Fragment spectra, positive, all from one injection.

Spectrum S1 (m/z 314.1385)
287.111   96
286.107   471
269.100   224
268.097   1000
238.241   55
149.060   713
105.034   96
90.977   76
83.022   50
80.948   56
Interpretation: Neutral losses: C2H4 to 286.107, C2H6O to 268.097. Candidate ion formulas, none certain: C18H20NO4+ (score 0.93, explains 49%). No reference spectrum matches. Observed at 3.9 min.

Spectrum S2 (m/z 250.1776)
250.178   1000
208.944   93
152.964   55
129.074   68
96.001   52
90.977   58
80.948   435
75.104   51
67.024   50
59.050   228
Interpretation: Ion formula C13H25NNaO2+; adduct and structure open. This ion alone may not settle the call. Observed at 0.4 min.

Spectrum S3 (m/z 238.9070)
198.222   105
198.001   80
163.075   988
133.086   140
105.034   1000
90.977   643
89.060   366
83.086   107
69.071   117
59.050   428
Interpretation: No confident formula. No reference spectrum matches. Observed at 0.2 min.

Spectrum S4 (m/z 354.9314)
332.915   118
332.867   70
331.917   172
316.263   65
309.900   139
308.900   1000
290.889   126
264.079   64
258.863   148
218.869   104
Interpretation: Likely inorganic or metal-containing ion. Observed at 0.2 min.

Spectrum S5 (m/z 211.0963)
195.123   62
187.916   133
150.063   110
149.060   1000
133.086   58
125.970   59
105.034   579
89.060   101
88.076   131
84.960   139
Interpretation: Ion formula probably C11H15O4+. This spectrum alone may not be enough to confirm it. Observed at 9.9 min.
Candidates for C11H14O4 [M+H]+, with the chance of each: 2-(2-Hydroxyethoxy)ethyl benzoate, O=C(OCCOCCO)c1ccccc1 (0.44); other (0.56)

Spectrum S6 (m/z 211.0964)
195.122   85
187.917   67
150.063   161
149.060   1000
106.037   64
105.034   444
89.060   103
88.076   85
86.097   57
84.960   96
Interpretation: Tentatively 2-(2-Hydroxyethoxy)ethyl benzoate, O=C(OCCOCCO)c1ccccc1 (C11H14O4, [M+H]+). This spectrum alone may not be enough to confirm it. Observed at 9.1 min.
Candidates for C11H14O4 [M+H]+, with the chance of each: 2-(2-Hydroxyethoxy)ethyl benzoate, O=C(OCCOCCO)c1ccccc1 (0.51); other (0.49)

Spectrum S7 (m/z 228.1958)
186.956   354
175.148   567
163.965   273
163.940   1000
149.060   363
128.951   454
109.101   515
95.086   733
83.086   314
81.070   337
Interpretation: Likely formula C13H25NO2 ([M+H]+, ion C13H26NO2+). Observed at 0.4 min.

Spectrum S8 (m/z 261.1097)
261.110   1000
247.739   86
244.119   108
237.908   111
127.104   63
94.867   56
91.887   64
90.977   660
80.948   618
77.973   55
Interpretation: Ion formula C13H18NaO4+; adduct and structure open. This ion alone may not settle the call. Some main peaks are unassigned, so the spectrum may be mixed. Observed at 0.1 min.

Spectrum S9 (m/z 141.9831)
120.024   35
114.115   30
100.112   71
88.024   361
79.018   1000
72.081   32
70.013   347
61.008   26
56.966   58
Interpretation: No confident formula. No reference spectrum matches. Observed at 0.3 min.

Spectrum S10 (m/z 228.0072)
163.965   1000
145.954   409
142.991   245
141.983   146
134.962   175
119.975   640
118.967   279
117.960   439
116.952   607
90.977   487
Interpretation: Likely inorganic or metal-containing ion. Observed at 7.3 min.

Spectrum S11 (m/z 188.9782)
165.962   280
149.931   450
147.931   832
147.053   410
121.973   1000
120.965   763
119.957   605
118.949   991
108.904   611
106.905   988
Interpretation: Likely inorganic or metal-containing ion. Observed at 8.2 min.

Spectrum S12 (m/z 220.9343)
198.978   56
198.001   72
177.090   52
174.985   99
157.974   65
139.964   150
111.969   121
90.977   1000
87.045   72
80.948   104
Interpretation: Likely inorganic or metal-containing ion. Observed at 0.6 min.

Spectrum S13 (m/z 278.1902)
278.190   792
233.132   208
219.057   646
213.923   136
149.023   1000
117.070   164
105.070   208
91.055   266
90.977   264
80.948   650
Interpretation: Neutral losses: C2H7N to 233.132. Ion formula C20H24N+; adduct and structure open. Some main peaks are unassigned, so the spectrum may be mixed. Observed at 0.3 min.

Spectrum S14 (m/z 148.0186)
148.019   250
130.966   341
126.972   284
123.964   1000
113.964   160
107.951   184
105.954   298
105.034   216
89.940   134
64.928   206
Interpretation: Likely inorganic or metal-containing ion. Observed at 8.6 min.

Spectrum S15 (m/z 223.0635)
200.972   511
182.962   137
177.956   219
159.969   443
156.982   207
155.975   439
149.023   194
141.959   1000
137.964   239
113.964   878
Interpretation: Likely inorganic or metal-containing ion. Observed at 0.5 min.

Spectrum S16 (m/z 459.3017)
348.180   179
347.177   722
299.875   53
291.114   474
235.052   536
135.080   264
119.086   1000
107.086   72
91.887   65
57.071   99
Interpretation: Likely formula C28H43O3P ([M+H]+, ion C28H44O3P+). Class: Benzene and substituted derivatives. Observed at 7.4 min.
Candidates for C28H43O3P [M+H]+, with the chance of each: bis(2,4-ditert-butylphenyl) hydrogen phosphite, CC(C)(C)c1ccc(OP(O)Oc2ccc(C(C)(C)C)cc2C(C)(C)C)c(C(C)(C)C)c1 (0.28); CC(C)(C)c1cc(-c2cc(C(C)(C)C)cc(C(C)(C)C)c2OPO)c(O)c(C(C)(C)C)c1 (0.05); bis(2,6-ditert-butylphenyl) hydrogen phosphite, CC(C)(C)c1cccc(C(C)(C)C)c1OP(O)Oc1c(C(C)(C)C)cccc1C(C)(C)C (0.05); bis(3,5-ditert-butylphenyl) hydrogen phosphite, CC(C)(C)c1cc(OP(O)Oc2cc(C(C)(C)C)cc(C(C)(C)C)c2)cc(C(C)(C)C)c1 (0.04); bis(3,4-ditert-butylphenyl) hydrogen phosphite, CC(C)(C)c1ccc(OP(O)Oc2ccc(C(C)(C)C)c(C(C)(C)C)c2)cc1C(C)(C)C (0.04); other (0.54)

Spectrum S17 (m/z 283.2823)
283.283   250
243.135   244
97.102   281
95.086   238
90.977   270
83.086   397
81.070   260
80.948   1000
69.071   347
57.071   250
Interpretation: Ion formula probably C18H36NO+. The selected precursor is its M+1 isotope peak. Observed at 5.3 min.

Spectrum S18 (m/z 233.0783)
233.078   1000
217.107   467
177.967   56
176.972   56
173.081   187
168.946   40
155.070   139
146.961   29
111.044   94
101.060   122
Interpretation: Ion formula C11H14NaO4+; adduct and structure open. This ion alone may not settle the call. Observed at 0.3 min.

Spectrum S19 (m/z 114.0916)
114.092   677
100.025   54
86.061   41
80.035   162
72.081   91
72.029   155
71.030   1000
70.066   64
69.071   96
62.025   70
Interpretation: Ion formula C6H12NO+; adduct and structure open. Some main peaks are unassigned, so the spectrum may be mixed. Observed at 0.3 min.

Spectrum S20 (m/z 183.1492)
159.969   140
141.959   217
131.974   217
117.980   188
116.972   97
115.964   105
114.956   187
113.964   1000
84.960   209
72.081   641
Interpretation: Likely formula C10H18N2O ([M+H]+, ion C10H19N2O+). Some main peaks are unassigned, so the spectrum may be mixed. Observed at 0.4 min.

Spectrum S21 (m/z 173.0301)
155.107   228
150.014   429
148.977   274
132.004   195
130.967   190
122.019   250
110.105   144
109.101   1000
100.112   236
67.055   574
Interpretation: No confident formula. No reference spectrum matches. Observed at 3.3 min.

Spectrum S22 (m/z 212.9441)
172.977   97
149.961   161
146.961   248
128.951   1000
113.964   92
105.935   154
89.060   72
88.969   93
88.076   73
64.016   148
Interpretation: Likely inorganic or metal-containing ion. Observed at 0.2 min.

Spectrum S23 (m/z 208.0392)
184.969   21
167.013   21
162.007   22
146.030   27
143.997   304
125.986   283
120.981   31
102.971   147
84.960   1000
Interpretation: Reads as calcium adduct ion (CaC7H10N3O2+). Observed at 0.6 min.

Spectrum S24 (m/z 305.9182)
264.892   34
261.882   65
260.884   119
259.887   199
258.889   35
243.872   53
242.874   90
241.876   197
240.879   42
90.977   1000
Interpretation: Likely inorganic or metal-containing ion. Observed at 0.2 min.

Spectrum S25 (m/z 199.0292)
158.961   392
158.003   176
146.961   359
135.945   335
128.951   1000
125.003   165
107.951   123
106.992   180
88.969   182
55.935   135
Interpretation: Likely inorganic or metal-containing ion. Observed at 5.1 min.

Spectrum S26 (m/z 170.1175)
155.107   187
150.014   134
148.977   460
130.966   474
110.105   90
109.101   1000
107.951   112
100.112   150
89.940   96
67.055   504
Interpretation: Likely formula C9H15NO2 ([M+H]+, ion C9H16NO2+). Observed at 2.6 min.
Candidates for C9H15NO2 [M+H]+, with the chance of each: [(2E,4E)-octa-2,4-dienyl] carbamate, CCCC=CC=CCOC(N)=O (0.10); other (0.90)

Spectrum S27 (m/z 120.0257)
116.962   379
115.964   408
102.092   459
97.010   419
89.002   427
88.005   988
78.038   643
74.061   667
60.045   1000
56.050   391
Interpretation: No confident formula. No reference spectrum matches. Observed at 0.2 min.

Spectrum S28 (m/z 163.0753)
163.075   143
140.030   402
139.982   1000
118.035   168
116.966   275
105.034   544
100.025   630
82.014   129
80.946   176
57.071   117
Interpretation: Ion formula probably C10H11O2+. Some main peaks are unassigned, so the spectrum may be mixed. Observed at 3.5 min.

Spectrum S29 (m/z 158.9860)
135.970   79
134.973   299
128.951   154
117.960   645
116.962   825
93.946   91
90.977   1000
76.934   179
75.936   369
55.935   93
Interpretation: Likely inorganic or metal-containing ion. Observed at 0.2 min.

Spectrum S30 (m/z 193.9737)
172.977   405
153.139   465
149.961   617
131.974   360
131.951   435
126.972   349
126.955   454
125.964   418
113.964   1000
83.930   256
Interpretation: Likely inorganic or metal-containing ion. Observed at 3.9 min.

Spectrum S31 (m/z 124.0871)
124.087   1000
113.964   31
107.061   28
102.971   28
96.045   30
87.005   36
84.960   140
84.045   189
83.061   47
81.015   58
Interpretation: Neutral losses: NH3 to 107.061. Likely formula C6H9N3 ([M+H]+, ion C6H10N3+). Observed at 0.3 min.

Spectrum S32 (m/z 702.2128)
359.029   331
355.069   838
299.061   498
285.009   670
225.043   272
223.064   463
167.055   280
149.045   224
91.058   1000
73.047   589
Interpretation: Likely siloxane background ion. Observed at 7.5 min.

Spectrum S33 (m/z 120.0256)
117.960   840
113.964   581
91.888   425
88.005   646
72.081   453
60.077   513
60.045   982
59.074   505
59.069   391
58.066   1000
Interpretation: No confident formula. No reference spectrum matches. Observed at 8.3 min.

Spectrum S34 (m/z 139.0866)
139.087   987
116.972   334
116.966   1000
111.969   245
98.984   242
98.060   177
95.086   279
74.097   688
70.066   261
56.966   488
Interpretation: Likely formula C7H10N2O ([M+H]+, ion C7H11N2O+). Observed at 1.7 min.

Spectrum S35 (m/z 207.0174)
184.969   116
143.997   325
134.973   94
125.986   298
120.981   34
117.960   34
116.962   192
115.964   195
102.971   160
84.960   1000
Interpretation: Likely inorganic or metal-containing ion. Observed at 0.2 min.

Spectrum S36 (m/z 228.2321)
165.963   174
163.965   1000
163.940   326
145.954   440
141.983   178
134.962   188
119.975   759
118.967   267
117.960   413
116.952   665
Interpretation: Likely inorganic or metal-containing ion. Observed at 0.2 min.

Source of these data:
Mass spectrometer: Q Exactive
Study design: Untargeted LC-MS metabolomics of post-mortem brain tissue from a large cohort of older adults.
Run type: blank
Data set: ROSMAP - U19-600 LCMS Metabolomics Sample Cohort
